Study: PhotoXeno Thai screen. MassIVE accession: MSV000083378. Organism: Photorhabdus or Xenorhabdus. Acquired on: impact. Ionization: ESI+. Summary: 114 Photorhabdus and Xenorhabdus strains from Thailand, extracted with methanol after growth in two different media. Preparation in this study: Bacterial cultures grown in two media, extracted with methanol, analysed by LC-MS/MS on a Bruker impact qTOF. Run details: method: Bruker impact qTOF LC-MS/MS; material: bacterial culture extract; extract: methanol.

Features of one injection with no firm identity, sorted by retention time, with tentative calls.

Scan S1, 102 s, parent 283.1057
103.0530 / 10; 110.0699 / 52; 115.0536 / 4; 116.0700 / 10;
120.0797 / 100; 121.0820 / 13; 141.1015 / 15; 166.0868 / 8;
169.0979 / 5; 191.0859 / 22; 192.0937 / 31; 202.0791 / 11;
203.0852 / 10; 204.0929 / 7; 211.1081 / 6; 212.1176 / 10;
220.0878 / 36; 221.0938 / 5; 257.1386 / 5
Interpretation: [M+Na]+ of C14H16N2O3; probably cyclo(tyrosyl-prolyl), O=C1NC(Cc2ccc(O)cc2)C(=O)N2CCCC12 or a near isomer. Another ion of the same compound would help confirm this. (p = 0.84).
Fragment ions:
- 115.0536 = C9H7+
- 116.0700 = C5H10NO2+
- 120.0797 = C8H10N+
- 141.1015 = C7H13N2O+
- 166.0868 = C9H12NO2+

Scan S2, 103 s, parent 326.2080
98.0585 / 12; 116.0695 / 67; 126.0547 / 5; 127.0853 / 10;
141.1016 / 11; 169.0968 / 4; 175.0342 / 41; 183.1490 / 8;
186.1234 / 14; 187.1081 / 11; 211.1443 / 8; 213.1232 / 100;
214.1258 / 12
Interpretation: Tentative composition C16H28N3O4+. A better scan would help confirm this. (p = 0.63).
Candidates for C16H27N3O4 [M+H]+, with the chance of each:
- Ile-Pro-Pro, CCC(C)C(N)C(=O)N1CCCC1C(=O)N1CCCC1C(=O)O 25%
- Leu-Pro-Pro, CC(C)CC(N)C(=O)N1CCCC1C(=O)N1CCCC1C(=O)O 17%
- other 58%
Fragment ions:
- 98.0585 = C5H8NO+
- 116.0695 = C5H10NO2+
- 126.0547 = C6H8NO2+
- 127.0853 = C6H11N2O+
- 141.1016 = C7H13N2O+
- 169.0968 = C8H13N2O2+
- 183.1490 = C10H19N2O+
- 186.1234 = C8H16N3O2+
- 187.1081 = C8H15N2O3+
- 211.1443 = C11H19N2O2+
- 213.1232 = C10H17N2O3+

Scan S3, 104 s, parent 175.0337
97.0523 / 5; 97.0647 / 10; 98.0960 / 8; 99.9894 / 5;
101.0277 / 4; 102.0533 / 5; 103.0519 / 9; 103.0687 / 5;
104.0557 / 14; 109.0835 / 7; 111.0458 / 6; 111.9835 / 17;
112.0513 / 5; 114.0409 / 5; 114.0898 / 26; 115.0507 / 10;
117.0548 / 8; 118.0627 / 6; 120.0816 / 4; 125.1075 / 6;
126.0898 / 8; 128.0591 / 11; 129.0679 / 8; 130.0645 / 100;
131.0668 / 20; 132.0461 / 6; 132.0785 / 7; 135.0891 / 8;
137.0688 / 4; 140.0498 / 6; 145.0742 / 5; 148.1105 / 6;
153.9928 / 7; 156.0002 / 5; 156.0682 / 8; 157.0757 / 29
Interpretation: No confident formula. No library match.

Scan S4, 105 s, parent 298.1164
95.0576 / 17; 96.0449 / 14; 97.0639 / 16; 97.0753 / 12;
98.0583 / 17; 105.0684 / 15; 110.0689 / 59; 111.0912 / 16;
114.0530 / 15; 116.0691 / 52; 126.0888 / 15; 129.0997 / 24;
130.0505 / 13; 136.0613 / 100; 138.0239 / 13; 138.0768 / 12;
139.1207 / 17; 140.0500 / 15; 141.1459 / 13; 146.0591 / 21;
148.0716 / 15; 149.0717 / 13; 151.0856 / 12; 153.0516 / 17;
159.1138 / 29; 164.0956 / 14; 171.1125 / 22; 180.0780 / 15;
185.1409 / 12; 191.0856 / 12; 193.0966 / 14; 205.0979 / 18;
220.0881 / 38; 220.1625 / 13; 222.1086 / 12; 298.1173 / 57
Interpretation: Formula candidates: C16H16N3O3+, score 0.75. If right, neutral C16H15N3O3, [M+H]+. Under C16H16N3O3+: fragment formulas: 205.0979 C11H13N2O2+, 193.0966 C10H13N2O2+, 191.0856 C15H11+, 180.0780 C13H10N+, 151.0856 C8H11N2O+, 149.0717 C8H9N2O+, 148.0716 C4H10N3O3+, 146.0591 C9H8NO+, 140.0500 C10H6N+, 130.0505 C5H8NO3+, 116.0691 C5H10NO2+, 114.0530 C5H8NO2+, 111.0912 C6H11N2+, 110.0689 C5H8N3+, 105.0684 C8H9+, 98.0583 C5H8NO+, 97.0753 C5H9N2+, 97.0639 C6H9O+, 96.0449 C5H6NO+. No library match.

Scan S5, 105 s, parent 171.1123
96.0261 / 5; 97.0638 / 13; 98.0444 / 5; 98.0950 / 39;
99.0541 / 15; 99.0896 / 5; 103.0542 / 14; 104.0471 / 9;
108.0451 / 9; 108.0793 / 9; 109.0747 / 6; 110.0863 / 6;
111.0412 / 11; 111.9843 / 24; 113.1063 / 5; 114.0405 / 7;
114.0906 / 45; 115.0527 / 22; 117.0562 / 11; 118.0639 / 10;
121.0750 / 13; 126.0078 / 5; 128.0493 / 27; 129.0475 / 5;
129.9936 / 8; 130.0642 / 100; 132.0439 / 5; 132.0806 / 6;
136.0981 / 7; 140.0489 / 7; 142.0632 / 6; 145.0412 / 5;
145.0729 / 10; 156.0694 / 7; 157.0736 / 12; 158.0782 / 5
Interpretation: Tentative composition C8H15N2O2+. Some main peaks are unassigned, so the spectrum may be mixed.

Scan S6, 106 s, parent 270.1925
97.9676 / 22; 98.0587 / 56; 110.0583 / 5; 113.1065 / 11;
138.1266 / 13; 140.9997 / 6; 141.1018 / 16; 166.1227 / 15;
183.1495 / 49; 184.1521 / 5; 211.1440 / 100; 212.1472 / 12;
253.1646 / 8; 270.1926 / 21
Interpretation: Ion C12H24N5O2+, likely [M+H]+ of C12H23N5O2; structure open. A better scan would help confirm this. (p = 0.78).
Candidates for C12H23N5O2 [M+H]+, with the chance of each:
- cyclo(L-Leu-Arg), CC(C)CC1NC(=O)C(CCCNC(=N)N)NC1=O 44%
- CCC(C)C1NC(=O)C(CCCNC(=N)N)NC1=O (in silico) 4%
- other 52%
Fragment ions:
- 98.0587 = C5H8NO+
- 110.0583 = C6H8NO+
- 113.1065 = C6H13N2+
- 138.1266 = C9H16N+
- 141.1018 = C7H13N2O+
- 166.1227 = C10H16NO+
- 183.1495 = C10H19N2O+ (C2H5N3O lost)
- 211.1440 = C11H19N2O2+ (CH5N3 lost)
- 253.1646 = C12H21N4O2+ (NH3 lost)
- 270.1926 = C12H24N5O2+ (precursor)

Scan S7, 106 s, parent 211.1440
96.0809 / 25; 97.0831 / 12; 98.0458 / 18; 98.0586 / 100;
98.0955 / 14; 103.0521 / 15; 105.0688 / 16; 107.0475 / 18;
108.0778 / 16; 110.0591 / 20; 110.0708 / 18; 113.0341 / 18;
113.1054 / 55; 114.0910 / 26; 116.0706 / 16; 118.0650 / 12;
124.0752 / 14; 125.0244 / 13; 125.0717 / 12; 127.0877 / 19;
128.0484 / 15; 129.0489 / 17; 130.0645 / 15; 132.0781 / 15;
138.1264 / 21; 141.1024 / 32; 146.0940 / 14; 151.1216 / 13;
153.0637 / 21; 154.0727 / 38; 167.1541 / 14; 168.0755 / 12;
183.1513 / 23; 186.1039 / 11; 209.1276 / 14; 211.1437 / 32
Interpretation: Tentative composition C11H19N2O2+. A better scan would help confirm this. (p = 0.82).
Fragment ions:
- 96.0809 = C6H10N+
- 98.0586 = C5H8NO+
- 98.0955 = C6H12N+
- 103.0521 = C8H7+
- 105.0688 = C8H9+
- 107.0475 = C7H7O+
- 110.0591 = C6H8NO+
- 113.0341 = C4H5N2O2+ (C7H14 lost)
- 113.1054 = C6H13N2+ (C5H6O2 lost)
- 114.0910 = C6H12NO+ (C5H7NO lost)
- 116.0706 = C5H10NO2+ (C6H9N lost)
- 118.0650 = C8H8N+ (C3H11NO2 lost)
- 124.0752 = C7H10NO+ (C4H9NO lost)
- 125.0717 = C6H9N2O+ (C5H10O lost)
- 127.0877 = C6H11N2O+ (C5H8O lost)
- 130.0645 = C9H8N+ (C2H11NO2 lost)
- 132.0781 = C9H10N+ (C2H9NO2 lost)
- 138.1264 = C9H16N+ (C2H3NO2 lost)
- 141.1024 = C7H13N2O+ (C4H6O lost)
- 146.0940 = C10H12N+ (CH7NO2 lost)
- 151.1216 = C9H15N2+ (C2H4O2 lost)
- 153.0637 = C7H9N2O2+ (C4H10 lost)
- 167.1541 = C10H19N2+ (CO2 lost)
- 211.1437 = C11H19N2O2+ (precursor)

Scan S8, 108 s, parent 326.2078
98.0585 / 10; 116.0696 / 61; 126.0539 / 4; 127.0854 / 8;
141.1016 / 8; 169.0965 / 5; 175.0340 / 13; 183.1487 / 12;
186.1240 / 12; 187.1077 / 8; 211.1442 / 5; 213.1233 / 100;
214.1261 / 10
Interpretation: [M+H]+ of C16H27N3O4; a weak lead is Ile-Pro-Pro, CCC(C)C(N)C(=O)N1CCCC1C(=O)N1CCCC1C(=O)O or something close to it. (p = 0.52).
Candidates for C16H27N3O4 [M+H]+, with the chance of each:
- Ile-Pro-Pro, CCC(C)C(N)C(=O)N1CCCC1C(=O)N1CCCC1C(=O)O 38%
- Leu-Pro-Pro, CC(C)CC(N)C(=O)N1CCCC1C(=O)N1CCCC1C(=O)O 30%
- other 32%
Fragment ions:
- 98.0585 = C5H8NO+
- 116.0696 = C5H10NO2+
- 126.0539 = C6H8NO2+
- 127.0854 = C6H11N2O+
- 141.1016 = C7H13N2O+
- 169.0965 = C8H13N2O2+
- 183.1487 = C10H19N2O+
- 187.1077 = C8H15N2O3+
- 211.1442 = C11H19N2O2+
- 213.1233 = C10H17N2O3+
